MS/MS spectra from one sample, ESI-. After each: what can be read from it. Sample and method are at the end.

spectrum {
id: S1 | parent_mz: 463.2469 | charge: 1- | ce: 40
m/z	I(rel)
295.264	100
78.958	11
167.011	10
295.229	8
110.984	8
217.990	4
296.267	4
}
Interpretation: Candidate ion formulas, none certain: C22H40O8P- (93% of fragment height). The first would be C22H41O8P as [M-H]-. Assuming C22H40O8P-: fragments: 295.264 C19H35O2-, 295.229 C18H31O3-, 167.011 C4H8O5P-, 110.984 CH4O4P-, 78.958 O3P-. The spectrum may be mixed. Elutes at 7.5 min.

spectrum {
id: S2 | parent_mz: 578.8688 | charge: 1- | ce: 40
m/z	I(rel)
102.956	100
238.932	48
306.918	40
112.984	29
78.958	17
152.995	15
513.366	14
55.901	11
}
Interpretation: Likely inorganic or metal-containing ion. (p = 0.80). Elutes at 7.5 min.

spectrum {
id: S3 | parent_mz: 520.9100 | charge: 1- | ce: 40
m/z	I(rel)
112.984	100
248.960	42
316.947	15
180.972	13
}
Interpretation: Likely inorganic or metal-containing ion. (p = 0.80). Elutes at 7.5 min.

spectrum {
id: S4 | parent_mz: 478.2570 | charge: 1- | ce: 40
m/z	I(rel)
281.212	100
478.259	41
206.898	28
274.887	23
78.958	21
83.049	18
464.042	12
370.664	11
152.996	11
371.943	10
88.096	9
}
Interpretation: C22H41NO8P-; most likely C22H42NO8P as [M-H]-. No structure assigned. A better scan would help confirm this. (p = 0.73). Elutes at 7.5 min.
Structure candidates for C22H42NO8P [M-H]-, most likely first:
- 35% CCCCCC=CCCCCCCCC(=O)NCCOP(=O)(O)OCC(O)COC(C)=O
- 65% something else
Assigned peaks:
- 478.259: precursor
- 281.212: C17H29O3-
- 152.996: C3H6O5P-
- 83.049: C5H7O-
- 78.958: O3P-

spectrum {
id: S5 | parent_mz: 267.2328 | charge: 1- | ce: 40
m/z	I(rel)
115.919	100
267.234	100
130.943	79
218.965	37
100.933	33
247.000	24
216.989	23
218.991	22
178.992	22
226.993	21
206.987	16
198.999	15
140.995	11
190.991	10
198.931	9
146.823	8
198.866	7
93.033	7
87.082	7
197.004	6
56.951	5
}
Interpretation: The ion is C17H31O2-. Possibly formed in the source. Much of the strong signal is not assigned to this ion. The spectrum may be mixed. Elutes at 7.5 min.

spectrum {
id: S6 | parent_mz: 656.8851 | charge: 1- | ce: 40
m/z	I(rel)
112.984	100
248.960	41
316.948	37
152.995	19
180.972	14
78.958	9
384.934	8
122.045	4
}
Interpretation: Likely inorganic or metal-containing ion. (p = 0.80). Elutes at 7.5 min.

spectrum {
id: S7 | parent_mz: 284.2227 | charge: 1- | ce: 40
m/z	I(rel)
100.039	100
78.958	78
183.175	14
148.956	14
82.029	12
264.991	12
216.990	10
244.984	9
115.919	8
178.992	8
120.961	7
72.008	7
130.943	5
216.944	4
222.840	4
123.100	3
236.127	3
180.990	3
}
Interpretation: C16H30NO3-; most likely C16H31NO3 as [M-H]-. No structure assigned. (p = 0.76). Elutes at 7.5 min.
Assigned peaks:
- 183.175: C12H23O-
- 100.039: C4H6NO2-
- 82.029: C4H4NO-
- 72.008: C2H2NO2-

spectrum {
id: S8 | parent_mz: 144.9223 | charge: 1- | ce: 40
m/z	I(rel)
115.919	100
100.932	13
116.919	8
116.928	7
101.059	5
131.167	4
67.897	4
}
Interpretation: Likely inorganic or metal-containing ion. (p = 0.80). Elutes at 7.5 min.

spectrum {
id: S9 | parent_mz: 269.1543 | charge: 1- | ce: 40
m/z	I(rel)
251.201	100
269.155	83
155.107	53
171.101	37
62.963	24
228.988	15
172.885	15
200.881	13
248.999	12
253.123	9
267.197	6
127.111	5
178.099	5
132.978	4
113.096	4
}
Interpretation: C18H21O2-; most likely C18H22O2 as [M-H]-. No structure assigned. The spectrum may be mixed. Elutes at 7.6 min.

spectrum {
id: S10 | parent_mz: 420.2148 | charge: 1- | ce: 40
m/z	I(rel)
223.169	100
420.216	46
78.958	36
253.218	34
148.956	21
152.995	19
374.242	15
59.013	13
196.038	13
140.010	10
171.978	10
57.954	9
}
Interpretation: Tentatively the lipid LPE 14:2 (C19H36NO7P, [M-H]-). (p = 0.72) The spectrum may be mixed. Elutes at 7.6 min.
Assigned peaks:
- 420.216: precursor
- 253.218: C16H29O2-
- 223.169: C14H23O2-
- 152.995: C3H6O5P-
- 140.010: C2H7NO4P-
- 78.958: O3P-
- 59.013: C2H3O2-

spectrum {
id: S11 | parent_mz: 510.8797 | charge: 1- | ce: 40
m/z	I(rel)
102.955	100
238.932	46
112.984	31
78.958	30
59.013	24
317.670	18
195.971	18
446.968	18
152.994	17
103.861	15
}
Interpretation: Likely inorganic or metal-containing ion. (p = 0.80). Elutes at 7.6 min.

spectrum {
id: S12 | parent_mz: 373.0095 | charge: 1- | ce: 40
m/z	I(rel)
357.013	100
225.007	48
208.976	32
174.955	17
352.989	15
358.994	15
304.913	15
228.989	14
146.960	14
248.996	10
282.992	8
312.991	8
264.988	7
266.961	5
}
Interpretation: Candidate ion formulas, none certain: C11H11N4O7P2- (87% of fragment height). The spectrum may be mixed. Elutes at 7.6 min.

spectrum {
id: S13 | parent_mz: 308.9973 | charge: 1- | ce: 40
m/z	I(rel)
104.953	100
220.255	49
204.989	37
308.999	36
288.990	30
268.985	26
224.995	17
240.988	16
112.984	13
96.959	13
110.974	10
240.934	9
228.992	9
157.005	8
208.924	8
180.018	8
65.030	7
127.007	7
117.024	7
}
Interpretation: Best ion formula, uncertain: C12H3F6O3-. Much of the strong signal is not assigned to this ion. The spectrum may be mixed. Elutes at 7.6 min.

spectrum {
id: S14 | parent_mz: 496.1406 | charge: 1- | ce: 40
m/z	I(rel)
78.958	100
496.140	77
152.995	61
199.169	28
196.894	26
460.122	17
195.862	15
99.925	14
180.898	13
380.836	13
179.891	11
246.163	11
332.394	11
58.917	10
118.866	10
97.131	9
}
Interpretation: Candidate ion formulas, none certain: C22H27NO10P- (46% of fragment height). Elutes at 7.6 min.

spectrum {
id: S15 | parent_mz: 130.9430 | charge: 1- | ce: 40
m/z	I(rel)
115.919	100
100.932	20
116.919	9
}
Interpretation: Likely inorganic or metal-containing ion. (p = 0.80). Elutes at 7.6 min.

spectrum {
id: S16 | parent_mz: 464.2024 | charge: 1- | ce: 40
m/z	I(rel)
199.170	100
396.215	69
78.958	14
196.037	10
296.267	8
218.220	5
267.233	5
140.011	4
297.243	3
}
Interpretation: Tentatively the lipid LPE 12:0 (C17H36NO7P, [M-H+HCOONa]-). This ion alone may not settle the call. (p = 0.53). Elutes at 7.6 min.
Assigned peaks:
- 267.233: C17H31O2-
- 199.170: C12H23O2-
- 78.958: O3P-

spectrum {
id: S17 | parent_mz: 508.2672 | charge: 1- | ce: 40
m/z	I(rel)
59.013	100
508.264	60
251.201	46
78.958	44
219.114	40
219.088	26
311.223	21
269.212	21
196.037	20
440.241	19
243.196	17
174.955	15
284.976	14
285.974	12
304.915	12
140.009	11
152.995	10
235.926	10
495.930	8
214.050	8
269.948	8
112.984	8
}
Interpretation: C23H43NO9P-; most likely C23H44NO9P as [M-H]-. No structure assigned. A better scan would help confirm this. (p = 0.80) The spectrum may be mixed. Elutes at 7.6 min.
Assigned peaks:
- 508.264: precursor
- 440.241: C19H39NO8P- (loss of C4H4O)
- 311.223: C18H31O4-
- 269.212: C16H29O3-
- 251.201: C16H27O2-
- 243.196: C14H27O3-
- 219.114: C10H20O3P-
- 219.088: C9H15O6-
- 196.037: C5H11NO5P-
- 152.995: C3H6O5P-
- 78.958: O3P-
- 59.013: C2H3O2-

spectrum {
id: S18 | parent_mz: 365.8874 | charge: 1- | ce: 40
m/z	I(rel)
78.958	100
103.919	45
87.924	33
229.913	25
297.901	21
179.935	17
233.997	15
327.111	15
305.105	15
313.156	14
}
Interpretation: Likely inorganic or metal-containing ion. (p = 0.80). Elutes at 7.6 min.

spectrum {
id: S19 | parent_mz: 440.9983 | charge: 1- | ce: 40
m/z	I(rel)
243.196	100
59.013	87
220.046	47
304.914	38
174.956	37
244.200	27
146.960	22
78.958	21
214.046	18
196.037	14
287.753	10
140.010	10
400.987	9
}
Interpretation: Likely inorganic or metal-containing ion. A better scan would help confirm this. (p = 0.78) The spectrum may be mixed. Elutes at 7.6 min.

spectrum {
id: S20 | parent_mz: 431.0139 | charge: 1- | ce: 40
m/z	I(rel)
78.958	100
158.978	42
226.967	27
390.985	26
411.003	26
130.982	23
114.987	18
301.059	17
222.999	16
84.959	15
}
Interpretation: Likely inorganic or metal-containing ion. (p = 0.80) The spectrum may be mixed. Elutes at 7.6 min.

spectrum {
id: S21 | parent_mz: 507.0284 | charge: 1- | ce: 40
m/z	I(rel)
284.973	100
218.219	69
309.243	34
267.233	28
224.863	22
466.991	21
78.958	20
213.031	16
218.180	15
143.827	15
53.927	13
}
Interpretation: Likely inorganic or metal-containing ion. A better scan would help confirm this. (p = 0.78) The spectrum may be mixed. Elutes at 7.6 min.

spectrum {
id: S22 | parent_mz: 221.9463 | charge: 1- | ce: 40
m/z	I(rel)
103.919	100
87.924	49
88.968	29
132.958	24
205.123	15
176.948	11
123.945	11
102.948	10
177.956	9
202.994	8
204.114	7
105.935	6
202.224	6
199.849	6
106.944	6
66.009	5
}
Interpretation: Likely inorganic or metal-containing ion. (p = 0.80). Elutes at 7.6 min.

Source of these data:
Source: Edwardsiella tarda
MS platform: Agilent 6470A
Time: 5 h
Material: Bacterial cells
Treatment: exogenous L-arginine
Strain: ATCC 15947
Medium: M9 minimal medium
Run details: sample source: Wild-type
Title: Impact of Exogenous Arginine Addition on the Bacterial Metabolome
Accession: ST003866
